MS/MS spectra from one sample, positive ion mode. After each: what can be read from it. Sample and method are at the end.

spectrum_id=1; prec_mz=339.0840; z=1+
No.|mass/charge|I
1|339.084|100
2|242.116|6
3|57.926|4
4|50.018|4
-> Ion formula probably C17H16NaO6+. A better scan would help confirm this. Elutes at 3.2 min.

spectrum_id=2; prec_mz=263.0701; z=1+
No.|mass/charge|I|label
1|263.070|100|C17H11O3+ precursor
2|235.075|32|C16H11O2+ (CO lost)
3|253.087|21|
4|207.081|18|C15H11O+ (C2O2 lost)
5|245.070|12|
6|179.085|7|C14H11+ (C3O3 lost)
7|218.072|6|C16H10O+•
8|236.076|3|
9|85.013|3|
10|71.025|3|
-> Ion formula probably C17H11O3+. Confidence 0.78. Elutes at 3.2 min.

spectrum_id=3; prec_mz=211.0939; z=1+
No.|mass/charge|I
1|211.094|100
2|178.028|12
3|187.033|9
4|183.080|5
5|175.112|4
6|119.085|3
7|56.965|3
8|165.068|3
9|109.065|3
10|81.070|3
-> Ion formula probably C9H16NaO4+. A better scan would help confirm this. Elutes at 3.2 min.

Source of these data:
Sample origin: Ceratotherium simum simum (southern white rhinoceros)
Acquired on: Q Exactive
Study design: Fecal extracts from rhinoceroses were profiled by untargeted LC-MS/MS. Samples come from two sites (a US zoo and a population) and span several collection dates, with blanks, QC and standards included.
Preparation in this study: Feces extracted with methanol-water (1:1); C18 reverse-phase UHPLC; Thermo Q Exactive, positive ESI, data-dependent LC-MS/MS.
Sample: material: feces; health: healthy; sex: male; method: C18 reverse phase, positive ESI, Q Exactive; extract: methanol-water (1:1)
Title: SD Zoo - Rhino fecal samples 2019
Keywords: Rhino, fecal
Repository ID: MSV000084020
